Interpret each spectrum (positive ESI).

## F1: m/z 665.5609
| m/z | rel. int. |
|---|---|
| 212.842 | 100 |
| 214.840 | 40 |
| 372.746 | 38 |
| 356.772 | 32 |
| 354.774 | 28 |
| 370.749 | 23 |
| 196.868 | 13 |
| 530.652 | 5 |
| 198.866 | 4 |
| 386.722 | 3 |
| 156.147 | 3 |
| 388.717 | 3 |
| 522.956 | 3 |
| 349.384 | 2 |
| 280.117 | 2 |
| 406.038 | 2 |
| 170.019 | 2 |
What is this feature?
Likely inorganic or metal-containing ion. RT 98 s.

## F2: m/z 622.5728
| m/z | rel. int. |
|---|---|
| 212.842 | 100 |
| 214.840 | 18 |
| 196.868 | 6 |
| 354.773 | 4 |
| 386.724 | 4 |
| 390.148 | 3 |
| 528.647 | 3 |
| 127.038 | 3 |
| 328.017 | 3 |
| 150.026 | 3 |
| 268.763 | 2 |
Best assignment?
Likely inorganic or metal-containing ion. RT 97 s.

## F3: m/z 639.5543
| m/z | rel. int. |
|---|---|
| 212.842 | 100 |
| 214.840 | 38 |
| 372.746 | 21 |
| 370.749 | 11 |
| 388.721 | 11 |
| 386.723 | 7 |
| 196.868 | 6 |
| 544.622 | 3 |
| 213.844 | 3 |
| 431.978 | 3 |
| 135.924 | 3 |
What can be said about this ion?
Likely inorganic or metal-containing ion. RT 97 s.

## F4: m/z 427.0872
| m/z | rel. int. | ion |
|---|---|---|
| 179.034 | 100 | C9H7O4+ |
| 173.518 | 21 |  |
| 173.499 | 17 |  |
| 201.552 | 5 |  |
| 136.622 | 5 |  |
| 295.059 | 5 | C17H11O5+ (loss of CH8O7) |
| 225.392 | 5 |  |
| 127.302 | 4 |  |
| 88.399 | 4 |  |
| 140.240 | 4 |  |
| 183.501 | 4 |  |
What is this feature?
Best ion formula, uncertain: C18H19O12+. This scan alone may not settle the call. RT 494 s.
Structure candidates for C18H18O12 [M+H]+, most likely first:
  O=C(O)CC(=O)OCC1OC(Oc2cc3ccc(=O)oc3cc2O)C(O)C(O)C1O (17%)
  none of these (83%)

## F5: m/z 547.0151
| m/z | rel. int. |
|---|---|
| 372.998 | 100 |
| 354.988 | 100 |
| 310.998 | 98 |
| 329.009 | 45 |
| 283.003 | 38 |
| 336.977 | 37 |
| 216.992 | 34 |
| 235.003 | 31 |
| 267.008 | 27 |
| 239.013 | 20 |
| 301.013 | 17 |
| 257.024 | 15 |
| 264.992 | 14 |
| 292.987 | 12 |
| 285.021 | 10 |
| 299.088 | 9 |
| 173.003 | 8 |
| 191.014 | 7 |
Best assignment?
Formula candidates: C21H16NaO14S+ 0.09. RT 172 s.

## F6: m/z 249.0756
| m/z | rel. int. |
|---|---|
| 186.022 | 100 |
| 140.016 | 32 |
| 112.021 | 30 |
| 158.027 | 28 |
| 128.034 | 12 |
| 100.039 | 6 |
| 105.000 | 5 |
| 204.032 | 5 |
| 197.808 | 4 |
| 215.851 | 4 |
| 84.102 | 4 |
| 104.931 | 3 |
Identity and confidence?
Small ions: 128.034 C5H6NO3+, 100.039 C4H6NO2+. RT 122 s.

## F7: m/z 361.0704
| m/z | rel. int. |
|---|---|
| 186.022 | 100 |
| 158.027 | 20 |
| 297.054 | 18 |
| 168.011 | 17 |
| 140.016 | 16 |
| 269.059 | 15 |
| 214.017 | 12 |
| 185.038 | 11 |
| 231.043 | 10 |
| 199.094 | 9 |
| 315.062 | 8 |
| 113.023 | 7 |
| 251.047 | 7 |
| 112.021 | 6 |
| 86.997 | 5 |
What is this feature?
Formula candidates: C13H17N2O8S+ 0.69. If right, neutral C13H16N2O8S, [M+H]+. Under C13H17N2O8S+: assigned ions: 297.054 C12H13N2O5S+, 269.059 C11H13N2O4S+, 251.047 C11H11N2O3S+, 231.043 C8H11N2O4S+, 214.017 C8H8NO4S+, 186.022 C7H8NO3S+, 185.038 C7H9N2O2S+, 168.011 C7H6NO2S+, 158.027 C6H8NO2S+, 140.016 C6H6NOS+, 113.023 C5H5O3+, 112.021 C5H6NS+. Mass differences fit CH2O2 + H2O to 297.054, C6H8O6 to 185.038. RT 123 s.

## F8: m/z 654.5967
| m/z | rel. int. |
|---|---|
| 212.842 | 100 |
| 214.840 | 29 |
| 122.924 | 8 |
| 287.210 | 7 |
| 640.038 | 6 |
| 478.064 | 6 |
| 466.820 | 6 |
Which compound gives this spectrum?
Likely inorganic or metal-containing ion. RT 96 s.

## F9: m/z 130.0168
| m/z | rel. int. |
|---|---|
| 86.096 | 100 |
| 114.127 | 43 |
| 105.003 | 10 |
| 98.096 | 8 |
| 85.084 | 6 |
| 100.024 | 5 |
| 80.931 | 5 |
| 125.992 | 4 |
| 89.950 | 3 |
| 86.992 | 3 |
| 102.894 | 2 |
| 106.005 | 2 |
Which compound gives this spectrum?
No confident match or formula. RT 93 s.

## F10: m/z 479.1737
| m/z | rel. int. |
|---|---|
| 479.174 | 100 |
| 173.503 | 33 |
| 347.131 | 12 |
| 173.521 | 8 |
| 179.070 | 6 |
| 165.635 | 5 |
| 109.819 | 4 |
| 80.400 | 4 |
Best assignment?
Best ion formula, uncertain: C18H32NaO13+. RT 183 s.

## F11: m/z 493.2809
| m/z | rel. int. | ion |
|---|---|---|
| 493.282 | 100 | C28H37N4O4+ precursor |
| 476.255 | 39 |  |
| 129.138 | 24 | C7H17N2+ |
| 265.087 | 21 | C20H11N+• |
| 419.197 | 18 |  |
| 240.171 | 17 |  |
| 464.253 | 17 | C27H34N3O4+ (loss of CH3N) |
| 229.201 | 16 | C11H25N4O+ |
| 212.176 | 16 | C11H22N3O+ |
| 348.161 | 13 | C25H20N2+• |
| 251.071 | 12 |  |
| 155.118 | 11 | C8H15N2O+ |
| 198.160 | 11 | C10H20N3O+ |
| 348.118 | 10 |  |
| 112.112 | 9 | C7H14N+ |
| 232.245 | 7 |  |
| 251.105 | 7 |  |
| 322.145 | 7 |  |
Best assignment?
The ion is C28H37N4O4+. RT 331 s.

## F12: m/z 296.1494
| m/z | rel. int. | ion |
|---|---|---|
| 296.149 | 100 | C15H22NO5+ precursor |
| 182.081 | 31 | C9H12NO3+ (loss of C6H10O2) |
| 278.140 | 4 |  |
| 164.071 | 3 | C9H10NO2+ (loss of C6H12O3) |
| 211.079 | 3 |  |
What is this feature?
Likely formula C15H21NO5 ([M+H]+, ion C15H22NO5+). RT 238 s.
Structure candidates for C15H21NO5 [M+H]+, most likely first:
  CCC1CCC(=O)NC2C(CC=O)CC(C(=O)O)=CC2O1 (10%)
  3-[2-[[4-(hydroxymethyl)oxan-4-yl]amino]ethoxy]benzoic acid, O=C(O)c1cccc(OCCNC2(CO)CCOCC2)c1 (3%)
  none of these (87%)

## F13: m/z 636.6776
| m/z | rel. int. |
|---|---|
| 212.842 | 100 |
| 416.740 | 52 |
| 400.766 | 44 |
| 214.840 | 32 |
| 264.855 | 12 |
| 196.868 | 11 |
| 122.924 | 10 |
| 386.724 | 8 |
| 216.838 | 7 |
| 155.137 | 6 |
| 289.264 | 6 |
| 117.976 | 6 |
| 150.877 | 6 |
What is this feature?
Likely inorganic or metal-containing ion. RT 95 s.

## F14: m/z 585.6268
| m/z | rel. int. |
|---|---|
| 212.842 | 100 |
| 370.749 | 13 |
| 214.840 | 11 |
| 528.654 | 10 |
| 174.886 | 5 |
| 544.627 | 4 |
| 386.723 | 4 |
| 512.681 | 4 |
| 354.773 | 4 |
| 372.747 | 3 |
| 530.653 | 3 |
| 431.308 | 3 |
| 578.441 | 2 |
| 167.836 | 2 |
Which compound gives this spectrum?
Likely inorganic or metal-containing ion. RT 97 s.

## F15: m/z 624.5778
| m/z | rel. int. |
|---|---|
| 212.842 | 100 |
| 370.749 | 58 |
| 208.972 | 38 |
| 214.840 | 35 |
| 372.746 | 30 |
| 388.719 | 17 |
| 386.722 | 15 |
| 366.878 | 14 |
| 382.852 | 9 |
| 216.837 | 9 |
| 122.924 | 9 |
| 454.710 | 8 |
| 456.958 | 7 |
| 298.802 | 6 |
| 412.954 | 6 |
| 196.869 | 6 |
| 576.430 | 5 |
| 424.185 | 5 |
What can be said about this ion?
Likely inorganic or metal-containing ion. RT 98 s.

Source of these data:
Organism or sample type: Sorghum bicolor
MS platform: Orbitrap Fusion
Study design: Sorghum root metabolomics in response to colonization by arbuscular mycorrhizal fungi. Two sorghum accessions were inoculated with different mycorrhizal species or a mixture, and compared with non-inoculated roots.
Material: root
Strain: accession PI56
Method: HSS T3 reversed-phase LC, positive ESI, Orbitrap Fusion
Project: Sorghum Root Metabolomics
